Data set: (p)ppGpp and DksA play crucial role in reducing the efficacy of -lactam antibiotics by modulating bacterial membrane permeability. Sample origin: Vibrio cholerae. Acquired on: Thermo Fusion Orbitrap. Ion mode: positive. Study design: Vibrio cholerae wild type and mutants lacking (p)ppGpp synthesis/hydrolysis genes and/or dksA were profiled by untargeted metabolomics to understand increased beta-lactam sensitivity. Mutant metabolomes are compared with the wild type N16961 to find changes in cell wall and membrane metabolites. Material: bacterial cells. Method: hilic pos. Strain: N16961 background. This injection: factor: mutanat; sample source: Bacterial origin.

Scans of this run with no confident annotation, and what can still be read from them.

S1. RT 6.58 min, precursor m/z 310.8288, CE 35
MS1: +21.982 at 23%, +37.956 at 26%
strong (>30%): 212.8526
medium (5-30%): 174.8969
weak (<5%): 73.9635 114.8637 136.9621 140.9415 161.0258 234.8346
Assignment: Likely inorganic or metal-containing ion. A better scan would help confirm this.

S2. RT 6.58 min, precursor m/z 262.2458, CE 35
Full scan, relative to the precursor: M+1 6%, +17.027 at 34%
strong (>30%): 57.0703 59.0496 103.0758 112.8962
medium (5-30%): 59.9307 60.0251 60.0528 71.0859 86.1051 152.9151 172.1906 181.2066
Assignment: Tentatively 1-[2-(2-methoxyethoxy)ethoxy]decane, CCCCCCCCCCOCCOCCOC or a related isomer (C15H32O3, [M+H]+). Likely class: Organooxygen compounds. The selected precursor is its M+1 isotope peak.

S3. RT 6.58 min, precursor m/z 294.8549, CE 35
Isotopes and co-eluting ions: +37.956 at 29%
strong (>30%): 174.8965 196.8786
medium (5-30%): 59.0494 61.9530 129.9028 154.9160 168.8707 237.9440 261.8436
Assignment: Likely inorganic or metal-containing ion. A better scan would help confirm this.

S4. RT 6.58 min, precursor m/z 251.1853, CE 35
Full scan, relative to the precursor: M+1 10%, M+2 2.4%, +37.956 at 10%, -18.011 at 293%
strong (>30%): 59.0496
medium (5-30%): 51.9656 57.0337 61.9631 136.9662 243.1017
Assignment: Tentatively Tetrapropylene glycol, CC(O)COC(C)COC(C)COC(C)CO (C12H26O5, [M+H]+). Likely class: Organooxygen compounds.
Ranked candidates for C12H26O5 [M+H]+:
- Tetrapropylene glycol, CC(O)COC(C)COC(C)COC(C)CO: 0.65
- CC(O)COC(C)COCC(C)OCC(C)O: 0.06
- something else: 0.29
Annotated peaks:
- 57.0337 = C3H5O+
- 59.0496 = C3H7O+

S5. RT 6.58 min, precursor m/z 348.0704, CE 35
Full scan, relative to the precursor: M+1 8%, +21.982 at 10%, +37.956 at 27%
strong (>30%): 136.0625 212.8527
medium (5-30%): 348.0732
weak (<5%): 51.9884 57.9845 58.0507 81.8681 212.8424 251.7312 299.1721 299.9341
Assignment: C10H15N5O7P+; most likely C10H14N5O7P as [M+H]+. No structure assigned.
Ranked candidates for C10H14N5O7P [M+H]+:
- 2'-Adenylic acid, Nc1ncnc2c1ncn2C1OC(CO)C(O)C1OP(=O)(O)O: 0.30
- 3'-AMP, Nc1ncnc2c1ncn2C1OC(CO)C(OP(=O)(O)O)C1O: 0.04
- something else: 0.66
Annotated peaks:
- 136.0625 = C5H6N5+
- 348.0732 = precursor

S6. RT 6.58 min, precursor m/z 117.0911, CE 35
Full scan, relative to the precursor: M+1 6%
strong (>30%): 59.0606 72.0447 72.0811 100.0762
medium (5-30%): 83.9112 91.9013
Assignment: C6H13O2+; most likely C6H12O2 as [M+H]+. No structure assigned. Some main peaks are unassigned, so the spectrum may be mixed.

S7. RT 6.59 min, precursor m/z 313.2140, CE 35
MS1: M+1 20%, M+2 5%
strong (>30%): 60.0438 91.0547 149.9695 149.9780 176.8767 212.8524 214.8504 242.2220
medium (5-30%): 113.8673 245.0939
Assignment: The ion is C16H34KO3+. Another ion of the same compound would help confirm this. Some main peaks are unassigned, so the spectrum may be mixed.

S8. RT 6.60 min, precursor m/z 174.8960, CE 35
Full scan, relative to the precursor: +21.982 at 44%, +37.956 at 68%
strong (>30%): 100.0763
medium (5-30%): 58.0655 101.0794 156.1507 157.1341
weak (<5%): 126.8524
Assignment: No confident formula. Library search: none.

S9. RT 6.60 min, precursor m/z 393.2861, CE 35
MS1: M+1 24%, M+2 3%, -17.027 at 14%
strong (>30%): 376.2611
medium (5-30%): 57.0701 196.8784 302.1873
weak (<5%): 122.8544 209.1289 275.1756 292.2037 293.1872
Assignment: Tentatively CC(C)(C)C(=O)Nc1cc(NC(=O)C(C)(C)C)cc(NC(=O)C(C)(C)C)c1 or a related isomer (C21H33N3O3, [M+NH4]+). Likely class: Benzene and substituted derivatives.
Ranked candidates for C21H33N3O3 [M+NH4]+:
- CC(C)(C)C(=O)Nc1cc(NC(=O)C(C)(C)C)cc(NC(=O)C(C)(C)C)c1: 0.36
- something else: 0.64
Annotated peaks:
- 57.0701 = C4H9+
- 209.1289 = C11H17N2O2+
- 376.2611 = C21H34N3O3+ loss of NH3

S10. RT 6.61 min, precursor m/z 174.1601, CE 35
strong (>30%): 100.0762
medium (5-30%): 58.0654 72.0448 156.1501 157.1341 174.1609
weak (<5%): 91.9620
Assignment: Tentatively N-[3-(3-aminopropylamino)propyl]acetamide, CC(=O)NCCCNCCCN or a related isomer (C8H19N3O, [M+H]+). Likely class: Carboxylic acids and derivatives. The spectrum may be mixed.
Ranked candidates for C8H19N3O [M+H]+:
- N-[3-(3-aminopropylamino)propyl]acetamide, CC(=O)NCCCNCCCN: 0.38
- something else: 0.62
Annotated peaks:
- 58.0654 = C3H8N+
- 72.0448 = C3H6NO+
- 100.0762 = C5H10NO+ loss of C3H10N2
- 156.1501 = C8H18N3+ loss of H2O
- 157.1341 = C8H17N2O+ loss of NH3
- 174.1609 = precursor

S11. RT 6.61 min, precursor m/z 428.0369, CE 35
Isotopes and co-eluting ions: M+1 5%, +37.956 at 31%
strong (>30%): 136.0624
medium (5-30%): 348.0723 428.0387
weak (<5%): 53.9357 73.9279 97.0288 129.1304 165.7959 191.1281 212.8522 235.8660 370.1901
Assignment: Tentatively Adenosine 5'-diphosphate, Nc1ncnc2c1ncn2C1OC(COP(=O)(O)OP(=O)(O)O)C(O)C1O (C10H15N5O10P2, [M+H]+). Likely class: Purine nucleotides.
Ranked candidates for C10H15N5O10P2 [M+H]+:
- Adenosine 5'-diphosphate, Nc1ncnc2c1ncn2C1OC(COP(=O)(O)OP(=O)(O)O)C(O)C1O: 0.69
- Adenosine 3',5'-diphosphate, Nc1ncnc2c1ncn2C1OC(COP(=O)(O)O)C(OP(=O)(O)O)C1O: 0.05
- something else: 0.26
Annotated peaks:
- 136.0624 = C5H6N5+
- 348.0723 = C10H15N5O7P+ loss of HPO3
- 428.0387 = precursor

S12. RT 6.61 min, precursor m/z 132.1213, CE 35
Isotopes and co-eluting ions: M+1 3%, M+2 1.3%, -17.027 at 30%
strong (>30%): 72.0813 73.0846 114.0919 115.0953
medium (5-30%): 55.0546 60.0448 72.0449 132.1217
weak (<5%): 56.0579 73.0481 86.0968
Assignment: N-acetylputrescine, CC(=O)NCCCCN; C6H14N2O, [M+H]+. No standard was run. Likely class: Carboximidic acids and derivatives. The selected precursor is its M+1 isotope peak.

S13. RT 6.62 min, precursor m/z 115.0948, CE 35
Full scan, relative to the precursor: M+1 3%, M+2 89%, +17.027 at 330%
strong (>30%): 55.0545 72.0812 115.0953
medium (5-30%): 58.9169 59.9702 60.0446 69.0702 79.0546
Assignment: C6H12NO+; most likely C6H11NO as [M+H]+. No structure assigned. The selected precursor is its M+1 isotope peak.

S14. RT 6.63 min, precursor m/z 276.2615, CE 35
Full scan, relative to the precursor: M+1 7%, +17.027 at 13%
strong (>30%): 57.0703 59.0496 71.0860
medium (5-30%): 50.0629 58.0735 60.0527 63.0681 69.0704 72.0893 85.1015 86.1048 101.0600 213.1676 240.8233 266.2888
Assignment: C16H35O3+; most likely C16H34O3 as [M+H]+. No structure assigned. The selected precursor is its M+1 isotope peak.

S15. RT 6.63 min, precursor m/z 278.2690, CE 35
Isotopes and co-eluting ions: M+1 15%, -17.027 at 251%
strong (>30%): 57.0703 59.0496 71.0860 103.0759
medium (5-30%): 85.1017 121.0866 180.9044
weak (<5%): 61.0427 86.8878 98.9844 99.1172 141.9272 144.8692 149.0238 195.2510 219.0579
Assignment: Tentatively 1-[2-(2-methoxyethoxy)ethoxy]decane, CCCCCCCCCCOCCOCCOC or a related isomer (C15H32O3, [M+NH4]+). Likely class: Organooxygen compounds.
Ranked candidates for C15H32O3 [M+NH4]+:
- 1-[2-(2-methoxyethoxy)ethoxy]decane, CCCCCCCCCCOCCOCCOC: 0.52
- 2-(1-decoxypropan-2-yloxy)ethanol, CCCCCCCCCCOCC(C)OCCO: 0.04
- something else: 0.44
Annotated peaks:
- 57.0703 = C4H9+
- 59.0496 = C3H7O+
- 71.0860 = C5H11+
- 85.1017 = C6H13+
- 103.0759 = C5H11O2+
- 121.0866 = C5H13O3+
